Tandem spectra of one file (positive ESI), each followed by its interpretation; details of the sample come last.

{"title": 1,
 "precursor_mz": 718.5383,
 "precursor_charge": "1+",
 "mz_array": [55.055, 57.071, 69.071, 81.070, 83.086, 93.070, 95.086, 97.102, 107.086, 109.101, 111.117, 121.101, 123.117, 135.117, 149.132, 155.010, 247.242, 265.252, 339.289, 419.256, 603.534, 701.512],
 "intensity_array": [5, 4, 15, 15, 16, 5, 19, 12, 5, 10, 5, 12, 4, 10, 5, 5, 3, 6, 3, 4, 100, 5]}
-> Composition C39H77NO8P+; not identified further. It comes off at 1339 s.

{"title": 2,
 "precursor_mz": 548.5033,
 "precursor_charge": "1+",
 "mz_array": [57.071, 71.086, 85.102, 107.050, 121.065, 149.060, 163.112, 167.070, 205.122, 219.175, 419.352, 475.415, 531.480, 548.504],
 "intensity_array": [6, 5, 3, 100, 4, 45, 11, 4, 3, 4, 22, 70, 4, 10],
 "annotation": ["C4H9+", "C5H11+", "", "C7H7O+", "", "C9H9O2+", "C11H15O+", "C9H11O3+", "", "", "", "C31H55O3+ loss of C4H11N", "", "C35H66NO3+ (precursor)"]}
-> [M+NH4]+ of C35H62O3; probably Irganox 1076, CCCCCCCCCCCCCCCCCCOC(=O)CCc1cc(C(C)(C)C)c(O)c(C(C)(C)C)c1 or a near isomer. Likely class: Fatty Acyls. Confidence 0.75. It comes off at 1341 s.
Ranked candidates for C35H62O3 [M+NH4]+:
  Irganox 1076, CCCCCCCCCCCCCCCCCCOC(=O)CCc1cc(C(C)(C)C)c(O)c(C(C)(C)C)c1: 0.75
  octadecyl 3-(2,3-ditert-butyl-4-hydroxyphenyl)propanoate, CCCCCCCCCCCCCCCCCCOC(=O)CCc1ccc(O)c(C(C)(C)C)c1C(C)(C)C: 0.03
  other: 0.22

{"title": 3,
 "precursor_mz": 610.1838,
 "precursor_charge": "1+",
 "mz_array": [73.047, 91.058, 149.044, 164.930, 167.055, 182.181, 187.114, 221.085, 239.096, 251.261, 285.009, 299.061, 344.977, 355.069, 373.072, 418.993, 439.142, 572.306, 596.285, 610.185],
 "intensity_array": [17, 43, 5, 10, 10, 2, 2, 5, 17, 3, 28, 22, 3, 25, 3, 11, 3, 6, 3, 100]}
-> Reads as siloxane background ion. Confidence 0.95. It comes off at 1343 s.

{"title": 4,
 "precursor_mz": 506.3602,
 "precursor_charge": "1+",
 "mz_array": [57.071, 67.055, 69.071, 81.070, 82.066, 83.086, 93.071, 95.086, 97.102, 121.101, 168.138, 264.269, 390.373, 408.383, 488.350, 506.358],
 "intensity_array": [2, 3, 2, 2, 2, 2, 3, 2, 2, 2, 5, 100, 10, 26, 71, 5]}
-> Composition C26H53NO6P+; not identified further. It comes off at 1344 s.

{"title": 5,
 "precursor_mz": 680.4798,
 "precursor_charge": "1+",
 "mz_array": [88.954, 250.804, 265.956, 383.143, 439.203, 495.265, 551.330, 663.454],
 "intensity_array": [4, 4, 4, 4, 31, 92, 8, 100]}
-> Composition C42H67NO4P+; not identified further. Another ion of the same compound would help confirm this. It comes off at 1345 s.

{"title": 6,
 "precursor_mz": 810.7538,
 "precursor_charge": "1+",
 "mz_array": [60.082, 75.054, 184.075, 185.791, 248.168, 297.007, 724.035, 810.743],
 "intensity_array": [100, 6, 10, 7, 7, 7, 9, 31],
 "annotation": ["C3H10N+", "", "", "", "", "", "", ""]}
-> Ion formula probably C50H100NO6+. Confidence 0.84. It comes off at 1347 s.

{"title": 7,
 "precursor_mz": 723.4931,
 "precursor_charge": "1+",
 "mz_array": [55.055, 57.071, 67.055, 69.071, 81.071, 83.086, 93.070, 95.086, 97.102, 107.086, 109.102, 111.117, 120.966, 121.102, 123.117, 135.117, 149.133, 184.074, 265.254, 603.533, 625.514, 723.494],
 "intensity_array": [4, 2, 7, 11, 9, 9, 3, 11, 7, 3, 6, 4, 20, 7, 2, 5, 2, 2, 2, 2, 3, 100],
 "annotation": ["C4H7+", "C4H9+", "C5H7+", "C5H9+", "C6H9+", "C6H11+", "C7H9+", "C7H11+", "C7H13+", "C8H11+", "C8H13+", "C8H15+", "", "C9H13+", "C9H15+", "C10H15+", "C11H17+", "", "C18H33O+", "C37H72NaO4+", "", "C39H73NaO8P+ (precursor)"]}
-> Ion formula probably C39H73NaO8P+. Likely class: Glycerophospholipids. Confidence 0.81. It comes off at 1347 s.

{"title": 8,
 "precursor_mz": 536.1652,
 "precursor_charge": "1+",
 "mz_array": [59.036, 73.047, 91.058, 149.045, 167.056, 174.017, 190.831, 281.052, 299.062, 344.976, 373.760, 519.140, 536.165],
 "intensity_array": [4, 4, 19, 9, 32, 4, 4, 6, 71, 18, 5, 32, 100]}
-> Reads as siloxane background ion. Confidence 0.95. It comes off at 1350 s.

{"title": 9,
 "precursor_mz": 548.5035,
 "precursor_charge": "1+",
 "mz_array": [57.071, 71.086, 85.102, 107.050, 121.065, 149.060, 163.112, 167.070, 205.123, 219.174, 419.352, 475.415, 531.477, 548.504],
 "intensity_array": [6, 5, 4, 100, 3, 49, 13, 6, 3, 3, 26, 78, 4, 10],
 "annotation": ["C4H9+", "C5H11+", "", "C7H7O+", "", "C9H9O2+", "C11H15O+", "C9H11O3+", "", "", "C27H47O3+", "C31H55O3+ loss of C4H11N", "", "C35H66NO3+ (precursor)"]}
-> [M+NH4]+ of C35H62O3; probably Irganox 1076, CCCCCCCCCCCCCCCCCCOC(=O)CCc1cc(C(C)(C)C)c(O)c(C(C)(C)C)c1 or a near isomer. Likely class: Fatty Acyls. Confidence 0.75. It comes off at 1352 s.
Ranked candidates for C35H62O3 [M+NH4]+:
  Irganox 1076, CCCCCCCCCCCCCCCCCCOC(=O)CCc1cc(C(C)(C)C)c(O)c(C(C)(C)C)c1: 0.75
  octadecyl 3-(2,3-ditert-butyl-4-hydroxyphenyl)propanoate, CCCCCCCCCCCCCCCCCCOC(=O)CCc1ccc(O)c(C(C)(C)C)c1C(C)(C)C: 0.03
  other: 0.22

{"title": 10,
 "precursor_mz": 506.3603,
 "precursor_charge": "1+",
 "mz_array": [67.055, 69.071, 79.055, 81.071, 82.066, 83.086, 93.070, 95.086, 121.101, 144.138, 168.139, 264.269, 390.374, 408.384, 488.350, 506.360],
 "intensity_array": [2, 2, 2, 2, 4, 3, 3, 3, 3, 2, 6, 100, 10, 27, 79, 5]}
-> Probably CerP 26:1;O2, C26H52NO6P, as [M+H]+. It comes off at 1354 s.

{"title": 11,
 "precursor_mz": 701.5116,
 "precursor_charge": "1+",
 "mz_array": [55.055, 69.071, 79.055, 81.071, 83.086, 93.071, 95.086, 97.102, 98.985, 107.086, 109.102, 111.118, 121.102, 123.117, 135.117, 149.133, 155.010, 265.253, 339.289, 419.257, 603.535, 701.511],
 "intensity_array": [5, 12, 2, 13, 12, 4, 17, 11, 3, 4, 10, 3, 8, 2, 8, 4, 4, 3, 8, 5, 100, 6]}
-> Composition C39H74O8P+; not identified further. It comes off at 1354 s.

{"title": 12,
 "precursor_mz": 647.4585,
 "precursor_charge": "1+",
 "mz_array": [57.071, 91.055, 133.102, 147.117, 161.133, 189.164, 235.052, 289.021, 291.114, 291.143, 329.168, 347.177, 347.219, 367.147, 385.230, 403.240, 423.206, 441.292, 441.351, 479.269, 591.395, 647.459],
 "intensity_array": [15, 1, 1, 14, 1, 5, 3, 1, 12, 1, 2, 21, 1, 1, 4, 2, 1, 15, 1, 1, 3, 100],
 "annotation": ["C4H9+", "C7H7+", "", "C11H15+", "C12H17+", "C14H21+", "C12H12O3P+", "", "", "", "", "C20H28O3P+", "", "", "", "C24H36O3P+", "", "", "C26H50O3P+", "", "", "C42H64O3P+ (precursor)"]}
-> Tentatively Irgafos 168, CC(C)(C)c1ccc(OP(Oc2ccc(C(C)(C)C)cc2C(C)(C)C)Oc2ccc(C(C)(C)C)cc2C(C)(C)C)c(C(C)(C)C)c1 or a related isomer (C42H63O3P, [M+H]+). Likely class: Benzene and substituted derivatives. Confidence 0.61. It comes off at 1354 s.
Ranked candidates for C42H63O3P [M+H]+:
  Irgafos 168, CC(C)(C)c1ccc(OP(Oc2ccc(C(C)(C)C)cc2C(C)(C)C)Oc2ccc(C(C)(C)C)cc2C(C)(C)C)c(C(C)(C)C)c1: 0.50
  tris(3,5-ditert-butylphenyl) phosphite, CC(C)(C)c1cc(OP(Oc2cc(C(C)(C)C)cc(C(C)(C)C)c2)Oc2cc(C(C)(C)C)cc(C(C)(C)C)c2)cc(C(C)(C)C)c1: 0.04
  other: 0.46

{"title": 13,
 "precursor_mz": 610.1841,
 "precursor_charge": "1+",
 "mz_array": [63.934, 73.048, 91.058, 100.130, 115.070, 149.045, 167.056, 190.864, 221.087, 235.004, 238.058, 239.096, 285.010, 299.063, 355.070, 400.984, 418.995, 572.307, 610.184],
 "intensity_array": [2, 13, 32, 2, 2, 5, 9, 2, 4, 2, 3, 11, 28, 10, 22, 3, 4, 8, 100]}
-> Reads as siloxane background ion. Confidence 0.95. It comes off at 1355 s.

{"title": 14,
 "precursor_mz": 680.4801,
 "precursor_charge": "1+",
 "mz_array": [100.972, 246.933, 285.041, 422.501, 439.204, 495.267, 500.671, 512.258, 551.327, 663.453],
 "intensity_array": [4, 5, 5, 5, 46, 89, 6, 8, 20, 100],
 "annotation": ["", "", "", "", "C26H32O4P+", "C30H40O4P+", "", "", "", ""]}
-> Ion formula probably C42H67NO4P+. Likely class: Organic phosphoric acids and derivatives. Confidence 0.83. It comes off at 1355 s.

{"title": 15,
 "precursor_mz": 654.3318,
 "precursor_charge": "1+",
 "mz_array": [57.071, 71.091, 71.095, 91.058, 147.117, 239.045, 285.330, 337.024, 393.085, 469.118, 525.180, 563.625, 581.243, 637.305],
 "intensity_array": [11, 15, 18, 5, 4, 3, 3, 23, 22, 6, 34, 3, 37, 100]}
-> Ion formula probably C33H54NO8P2+. It comes off at 1356 s.

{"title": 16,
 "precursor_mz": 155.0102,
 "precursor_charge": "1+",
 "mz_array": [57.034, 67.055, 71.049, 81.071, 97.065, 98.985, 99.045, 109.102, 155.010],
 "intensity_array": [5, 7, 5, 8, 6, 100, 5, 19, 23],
 "annotation": ["C3H5O+ loss of H3PO4", "", "", "", "", "H4O4P+ loss of C3H4O", "", "", "C3H8O5P+ (precursor)"]}
-> Composition C3H8O5P+; not identified further. A better scan would help confirm this. Confidence 0.97. It comes off at 1359 s.
Ranked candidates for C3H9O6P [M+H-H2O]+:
  Glycerol 3-phosphate, O=P(O)(O)OCC(O)CO: 0.30
  other: 0.70

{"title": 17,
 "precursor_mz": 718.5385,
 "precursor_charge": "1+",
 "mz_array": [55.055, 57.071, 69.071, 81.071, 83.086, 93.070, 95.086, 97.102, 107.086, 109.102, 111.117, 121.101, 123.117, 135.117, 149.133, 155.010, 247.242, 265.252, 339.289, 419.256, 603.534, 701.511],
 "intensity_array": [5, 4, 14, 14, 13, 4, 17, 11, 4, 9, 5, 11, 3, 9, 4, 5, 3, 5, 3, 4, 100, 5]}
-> Composition C39H77NO8P+; not identified further. It comes off at 1360 s.

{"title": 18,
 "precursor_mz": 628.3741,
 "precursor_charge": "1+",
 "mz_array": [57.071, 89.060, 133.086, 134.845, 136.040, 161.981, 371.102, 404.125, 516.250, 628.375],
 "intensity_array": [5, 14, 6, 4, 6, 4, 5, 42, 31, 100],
 "annotation": ["C4H9+", "", "", "", "C7H6NO2+", "", "", "C22H18N3O5+", "C30H34N3O5+", "C38H50N3O5+ (precursor)"]}
-> C38H50N3O5+; most likely C38H49N3O5 as [M+H]+. No structure assigned. Confidence 0.83. It comes off at 1361 s.
Ranked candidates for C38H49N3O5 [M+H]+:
  Bemotrizinol, CCCCC(CC)COc1ccc(-c2nc(-c3ccc(OC)cc3)nc(-c3ccc(OCC(CC)CCCC)cc3O)n2)c(O)c1: 0.19
  other: 0.81

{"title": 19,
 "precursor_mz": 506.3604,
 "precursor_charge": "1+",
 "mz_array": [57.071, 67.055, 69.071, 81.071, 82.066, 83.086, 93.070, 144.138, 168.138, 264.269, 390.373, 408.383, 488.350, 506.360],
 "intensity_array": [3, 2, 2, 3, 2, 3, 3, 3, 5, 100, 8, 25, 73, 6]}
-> Composition C26H53NO6P+; not identified further. It comes off at 1364 s.

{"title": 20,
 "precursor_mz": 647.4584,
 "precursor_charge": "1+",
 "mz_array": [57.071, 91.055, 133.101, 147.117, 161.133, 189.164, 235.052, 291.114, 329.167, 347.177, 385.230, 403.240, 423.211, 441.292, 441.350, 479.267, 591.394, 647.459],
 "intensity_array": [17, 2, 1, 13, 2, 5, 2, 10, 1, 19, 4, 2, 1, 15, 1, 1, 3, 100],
 "annotation": ["C4H9+", "C7H7+", "", "C11H15+", "C12H17+", "C14H21+", "C12H12O3P+", "", "", "", "", "", "C26H32O3P+", "", "", "", "", "C42H64O3P+ (precursor)"]}
-> Composition C42H64O3P+; not identified further. Likely class: Benzene and substituted derivatives. Confidence 0.96. It comes off at 1366 s.

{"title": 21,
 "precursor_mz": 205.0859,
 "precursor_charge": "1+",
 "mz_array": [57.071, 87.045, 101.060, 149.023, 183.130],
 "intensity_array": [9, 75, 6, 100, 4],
 "annotation": ["C4H9+", "C4H7O2+", "C5H9O2+", "C8H5O3+ loss of C4H8", ""]}
-> [M+H-H2O]+ of C12H14O4; probably Monobutyl phthalate, CCCCOC(=O)c1ccccc1C(=O)O or a near isomer. Confidence 0.80. It comes off at 1367 s.
Ranked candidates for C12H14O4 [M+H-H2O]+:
  Monobutyl phthalate, CCCCOC(=O)c1ccccc1C(=O)O: 0.37
  other: 0.63

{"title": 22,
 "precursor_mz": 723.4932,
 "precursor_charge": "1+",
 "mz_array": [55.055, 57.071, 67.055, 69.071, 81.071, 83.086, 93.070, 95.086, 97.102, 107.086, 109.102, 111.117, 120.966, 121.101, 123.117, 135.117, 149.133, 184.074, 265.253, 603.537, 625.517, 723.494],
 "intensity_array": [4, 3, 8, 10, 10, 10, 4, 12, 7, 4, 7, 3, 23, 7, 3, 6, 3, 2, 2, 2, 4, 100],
 "annotation": ["C4H7+", "C4H9+", "C5H7+", "C5H9+", "C6H9+", "C6H11+", "C7H9+", "C7H11+", "C7H13+", "C8H11+", "C8H13+", "C8H15+", "", "C9H13+", "C9H15+", "C10H15+", "C11H17+", "", "C18H33O+", "C37H72NaO4+", "C39H70NaO4+ loss of H3PO4", "C39H73NaO8P+ (precursor)"]}
-> Ion formula probably C39H73NaO8P+. Likely class: Glycerophospholipids. Confidence 0.81. It comes off at 1368 s.

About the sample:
MS platform: Q Exactive
Preparation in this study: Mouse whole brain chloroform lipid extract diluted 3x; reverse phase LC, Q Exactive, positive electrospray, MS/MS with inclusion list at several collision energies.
Sample: material: lipid standard mix; method: reverse phase LC, Q Exactive, positive mode; run type: standard
Study: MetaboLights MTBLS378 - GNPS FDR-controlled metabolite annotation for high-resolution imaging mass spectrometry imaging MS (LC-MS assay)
Tags: GNPS Metabolomics MetaboLights
Repository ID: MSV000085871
